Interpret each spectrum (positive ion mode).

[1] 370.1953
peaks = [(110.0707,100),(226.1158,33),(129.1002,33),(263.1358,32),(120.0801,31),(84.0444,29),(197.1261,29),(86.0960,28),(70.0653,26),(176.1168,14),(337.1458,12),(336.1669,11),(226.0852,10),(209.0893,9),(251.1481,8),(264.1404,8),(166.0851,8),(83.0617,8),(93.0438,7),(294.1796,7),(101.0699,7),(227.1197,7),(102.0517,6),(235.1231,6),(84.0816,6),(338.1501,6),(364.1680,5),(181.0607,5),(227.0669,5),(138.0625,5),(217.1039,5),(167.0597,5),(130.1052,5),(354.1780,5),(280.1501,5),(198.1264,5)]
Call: Low-mass fragments fit 110.0707 C5H8N3+, 93.0438 C5H5N2+, 86.0960 C5H12N+, 84.0816 C5H10N+, 84.0444 C4H6NO+, 70.0653 C4H8N+. Formula: undetermined. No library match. It comes off at 3.6 min.

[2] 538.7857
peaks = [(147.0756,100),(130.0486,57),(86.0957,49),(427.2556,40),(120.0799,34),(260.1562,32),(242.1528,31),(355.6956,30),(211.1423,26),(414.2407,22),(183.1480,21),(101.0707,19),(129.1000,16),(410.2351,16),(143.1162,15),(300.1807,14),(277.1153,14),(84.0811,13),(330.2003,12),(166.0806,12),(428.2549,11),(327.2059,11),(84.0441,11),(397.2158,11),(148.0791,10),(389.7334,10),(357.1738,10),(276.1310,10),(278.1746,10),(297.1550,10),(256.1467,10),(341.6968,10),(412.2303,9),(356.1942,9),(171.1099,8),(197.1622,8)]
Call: Low-mass fragments fit 147.0756 C5H11N2O3+, 101.0707 C4H9N2O+, 86.0957 C5H12N+, 84.0811 C5H10N+, 84.0441 C4H6NO+. Formula: undetermined. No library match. It comes off at 3.7 min.

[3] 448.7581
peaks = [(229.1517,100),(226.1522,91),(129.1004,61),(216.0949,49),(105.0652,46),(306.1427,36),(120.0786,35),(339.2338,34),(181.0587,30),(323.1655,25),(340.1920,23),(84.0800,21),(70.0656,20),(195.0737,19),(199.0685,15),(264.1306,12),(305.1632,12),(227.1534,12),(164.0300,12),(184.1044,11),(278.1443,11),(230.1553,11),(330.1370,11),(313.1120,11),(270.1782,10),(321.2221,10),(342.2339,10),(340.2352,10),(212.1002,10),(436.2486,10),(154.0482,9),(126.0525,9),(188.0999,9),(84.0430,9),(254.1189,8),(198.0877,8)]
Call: Low-mass fragments fit 105.0652 C3H9N2O2+, 84.0800 C5H10N+, 70.0656 C4H8N+. Formula: undetermined. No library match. It comes off at 3.7 min.

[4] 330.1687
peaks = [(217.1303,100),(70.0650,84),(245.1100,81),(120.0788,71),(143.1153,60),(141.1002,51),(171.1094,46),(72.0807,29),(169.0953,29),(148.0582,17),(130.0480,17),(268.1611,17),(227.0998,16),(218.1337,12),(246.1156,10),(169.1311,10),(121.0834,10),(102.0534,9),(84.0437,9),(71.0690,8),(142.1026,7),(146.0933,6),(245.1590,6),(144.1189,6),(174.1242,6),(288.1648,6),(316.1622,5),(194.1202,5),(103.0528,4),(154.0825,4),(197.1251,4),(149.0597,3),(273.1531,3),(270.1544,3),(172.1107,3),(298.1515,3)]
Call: Low-mass fragments fit 84.0437 C4H6NO+, 72.0807 C4H10N+, 70.0650 C4H8N+. Formula: undetermined. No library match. It comes off at 3.7 min.

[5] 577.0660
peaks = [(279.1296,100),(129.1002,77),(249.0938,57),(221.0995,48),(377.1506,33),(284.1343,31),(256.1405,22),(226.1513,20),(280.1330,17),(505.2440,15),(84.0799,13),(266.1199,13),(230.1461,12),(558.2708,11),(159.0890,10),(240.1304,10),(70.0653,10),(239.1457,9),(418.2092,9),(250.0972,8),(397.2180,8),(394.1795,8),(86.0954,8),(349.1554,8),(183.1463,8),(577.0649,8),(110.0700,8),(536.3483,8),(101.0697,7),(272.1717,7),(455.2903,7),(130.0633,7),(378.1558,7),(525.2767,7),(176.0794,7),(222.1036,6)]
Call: Low-mass fragments fit 84.0799 C5H10N+, 70.0653 C4H8N+. Formula: undetermined. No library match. It comes off at 3.7 min.

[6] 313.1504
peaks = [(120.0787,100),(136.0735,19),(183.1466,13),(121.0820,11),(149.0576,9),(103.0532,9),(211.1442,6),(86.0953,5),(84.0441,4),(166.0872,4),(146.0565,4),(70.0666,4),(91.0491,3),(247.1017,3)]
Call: Candidate ion formulas, none certain: C13H21N4O5+ (score 0.12, explains 62%). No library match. It comes off at 3.7 min.

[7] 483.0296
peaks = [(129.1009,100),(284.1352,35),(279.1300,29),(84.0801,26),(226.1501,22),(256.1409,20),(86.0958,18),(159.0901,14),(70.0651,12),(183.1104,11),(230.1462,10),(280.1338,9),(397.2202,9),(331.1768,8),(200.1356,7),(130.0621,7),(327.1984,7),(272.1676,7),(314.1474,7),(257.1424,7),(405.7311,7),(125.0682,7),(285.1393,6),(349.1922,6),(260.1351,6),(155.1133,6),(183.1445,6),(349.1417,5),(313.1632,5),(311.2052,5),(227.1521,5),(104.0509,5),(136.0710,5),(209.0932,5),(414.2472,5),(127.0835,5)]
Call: Low-mass fragments fit 86.0958 C5H12N+, 84.0801 C5H10N+, 70.0651 C4H8N+. Formula: undetermined. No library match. It comes off at 3.7 min.

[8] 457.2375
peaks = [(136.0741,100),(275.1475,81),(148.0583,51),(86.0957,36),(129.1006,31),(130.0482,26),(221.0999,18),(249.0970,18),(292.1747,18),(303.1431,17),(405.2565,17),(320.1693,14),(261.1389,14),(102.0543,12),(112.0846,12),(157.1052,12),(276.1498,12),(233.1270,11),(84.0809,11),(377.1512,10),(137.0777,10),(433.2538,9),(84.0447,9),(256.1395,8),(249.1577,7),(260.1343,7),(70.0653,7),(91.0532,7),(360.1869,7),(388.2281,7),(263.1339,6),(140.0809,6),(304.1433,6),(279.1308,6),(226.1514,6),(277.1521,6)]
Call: Low-mass fragments fit 140.0809 C6H10N3O+, 102.0543 C4H8NO2+, 86.0957 C5H12N+, 84.0809 C5H10N+, 84.0447 C4H6NO+, 70.0653 C4H8N+. Formula: undetermined. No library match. It comes off at 3.7 min.

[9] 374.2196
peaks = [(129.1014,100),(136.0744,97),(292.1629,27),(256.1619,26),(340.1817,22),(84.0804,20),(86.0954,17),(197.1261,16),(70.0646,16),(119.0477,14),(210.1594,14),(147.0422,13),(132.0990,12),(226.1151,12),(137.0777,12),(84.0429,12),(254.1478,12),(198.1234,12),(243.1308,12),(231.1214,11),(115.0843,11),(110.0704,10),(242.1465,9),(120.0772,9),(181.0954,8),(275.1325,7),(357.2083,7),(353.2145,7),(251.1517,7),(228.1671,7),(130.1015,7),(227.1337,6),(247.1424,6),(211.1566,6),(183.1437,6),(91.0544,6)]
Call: Low-mass fragments fit 110.0704 C5H8N3+, 91.0544 C7H7+, 86.0954 C5H12N+, 84.0804 C5H10N+, 70.0646 C4H8N+. Formula: undetermined. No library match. It comes off at 3.7 min.

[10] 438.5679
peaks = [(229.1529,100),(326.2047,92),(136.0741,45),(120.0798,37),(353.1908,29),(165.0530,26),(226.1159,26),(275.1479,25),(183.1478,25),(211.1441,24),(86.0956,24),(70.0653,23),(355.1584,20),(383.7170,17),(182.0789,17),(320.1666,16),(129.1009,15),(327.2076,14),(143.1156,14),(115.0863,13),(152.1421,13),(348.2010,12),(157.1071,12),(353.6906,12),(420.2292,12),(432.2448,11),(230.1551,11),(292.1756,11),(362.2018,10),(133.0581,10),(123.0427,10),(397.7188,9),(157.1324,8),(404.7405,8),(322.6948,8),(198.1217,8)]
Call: Low-mass fragments fit 115.0863 C5H11N2O+, 86.0956 C5H12N+, 70.0653 C4H8N+. Formula: undetermined. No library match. It comes off at 3.7 min.

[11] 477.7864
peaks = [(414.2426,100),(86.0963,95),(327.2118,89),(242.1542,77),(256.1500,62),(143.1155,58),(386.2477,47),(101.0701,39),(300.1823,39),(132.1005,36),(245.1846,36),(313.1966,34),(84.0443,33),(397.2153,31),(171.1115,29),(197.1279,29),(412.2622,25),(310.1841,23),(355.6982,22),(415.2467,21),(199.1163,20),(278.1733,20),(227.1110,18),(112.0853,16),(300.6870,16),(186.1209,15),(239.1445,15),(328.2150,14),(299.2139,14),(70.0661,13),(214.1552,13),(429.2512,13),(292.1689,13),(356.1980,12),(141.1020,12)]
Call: Low-mass fragments fit 101.0701 C4H9N2O+, 86.0963 C5H12N+, 84.0443 C4H6NO+. Formula: undetermined. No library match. It comes off at 3.8 min.

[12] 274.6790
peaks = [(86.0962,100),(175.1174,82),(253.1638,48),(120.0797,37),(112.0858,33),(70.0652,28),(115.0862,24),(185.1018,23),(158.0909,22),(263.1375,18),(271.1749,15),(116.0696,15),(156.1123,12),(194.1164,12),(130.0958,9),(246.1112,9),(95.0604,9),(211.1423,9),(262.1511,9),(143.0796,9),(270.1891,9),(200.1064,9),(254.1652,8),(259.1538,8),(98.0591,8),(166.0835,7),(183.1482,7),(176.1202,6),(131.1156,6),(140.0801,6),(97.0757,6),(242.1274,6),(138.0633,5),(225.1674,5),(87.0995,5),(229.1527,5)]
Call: Low-mass fragments fit 70.0652 C4H8N+. Formula: undetermined. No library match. It comes off at 3.8 min.

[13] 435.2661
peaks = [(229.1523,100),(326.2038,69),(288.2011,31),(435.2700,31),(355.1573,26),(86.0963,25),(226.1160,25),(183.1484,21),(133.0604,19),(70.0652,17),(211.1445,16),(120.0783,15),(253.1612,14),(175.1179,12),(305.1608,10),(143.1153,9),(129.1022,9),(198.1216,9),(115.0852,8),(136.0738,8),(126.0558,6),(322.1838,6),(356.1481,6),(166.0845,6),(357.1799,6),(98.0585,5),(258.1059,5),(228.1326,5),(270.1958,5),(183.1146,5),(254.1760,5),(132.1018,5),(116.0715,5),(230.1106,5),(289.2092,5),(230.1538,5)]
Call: Low-mass fragments fit 126.0558 C6H8NO2+, 86.0963 C5H12N+, 70.0652 C4H8N+. Formula: undetermined. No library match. It comes off at 3.8 min.

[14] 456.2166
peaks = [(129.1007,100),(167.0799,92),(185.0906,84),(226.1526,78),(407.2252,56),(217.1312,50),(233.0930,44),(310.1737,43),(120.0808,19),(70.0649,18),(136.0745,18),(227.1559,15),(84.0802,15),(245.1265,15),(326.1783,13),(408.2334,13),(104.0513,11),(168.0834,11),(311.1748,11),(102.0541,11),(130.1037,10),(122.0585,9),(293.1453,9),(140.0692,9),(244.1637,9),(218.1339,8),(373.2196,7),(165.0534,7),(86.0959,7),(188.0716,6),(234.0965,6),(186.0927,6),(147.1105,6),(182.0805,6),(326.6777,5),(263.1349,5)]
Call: Low-mass fragments fit 102.0541 C4H8NO2+, 86.0959 C5H12N+, 84.0802 C5H10N+, 70.0649 C4H8N+. Formula: undetermined. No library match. It comes off at 3.8 min.

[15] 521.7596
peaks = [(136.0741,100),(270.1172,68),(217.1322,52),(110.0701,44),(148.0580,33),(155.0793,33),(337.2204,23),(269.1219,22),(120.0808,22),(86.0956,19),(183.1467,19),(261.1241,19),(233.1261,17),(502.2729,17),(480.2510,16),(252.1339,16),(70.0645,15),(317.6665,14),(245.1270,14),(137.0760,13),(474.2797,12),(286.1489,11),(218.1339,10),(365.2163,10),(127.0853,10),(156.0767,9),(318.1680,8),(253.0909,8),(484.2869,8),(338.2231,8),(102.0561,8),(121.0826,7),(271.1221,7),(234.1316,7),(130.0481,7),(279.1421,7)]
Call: Low-mass fragments fit 86.0956 C5H12N+, 70.0645 C4H8N+. Formula: undetermined. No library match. It comes off at 3.8 min.

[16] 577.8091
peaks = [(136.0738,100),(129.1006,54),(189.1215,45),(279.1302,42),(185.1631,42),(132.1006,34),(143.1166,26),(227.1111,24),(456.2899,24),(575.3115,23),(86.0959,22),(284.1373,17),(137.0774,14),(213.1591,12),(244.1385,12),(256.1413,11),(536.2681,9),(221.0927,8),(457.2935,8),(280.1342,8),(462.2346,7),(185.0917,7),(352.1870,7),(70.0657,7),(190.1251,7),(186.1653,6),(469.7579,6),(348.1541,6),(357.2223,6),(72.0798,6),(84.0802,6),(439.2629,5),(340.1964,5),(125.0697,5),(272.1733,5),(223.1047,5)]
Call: Low-mass fragments fit 86.0959 C5H12N+, 84.0802 C5H10N+, 72.0798 C4H10N+, 70.0657 C4H8N+. Formula: undetermined. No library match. It comes off at 3.8 min.

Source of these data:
Source given for the study: food fermentation metagenome
Instrument: maXis
Preparation in this study: Standard ethanol extraction; C18 reversed-phase UHPLC on a Bruker maXis Impact, positive polarity LC-MS/MS.
Sample: material: washed cheese; extract: ethanol; method: C18 RP-UHPLC, positive, maXis Impact; food category: Cheese_cow_soft_not_bloomy
Data set: GFOP - Food - Plate7 cheese
Keywords: Global FoodOmics Food cheese untargeted
Repository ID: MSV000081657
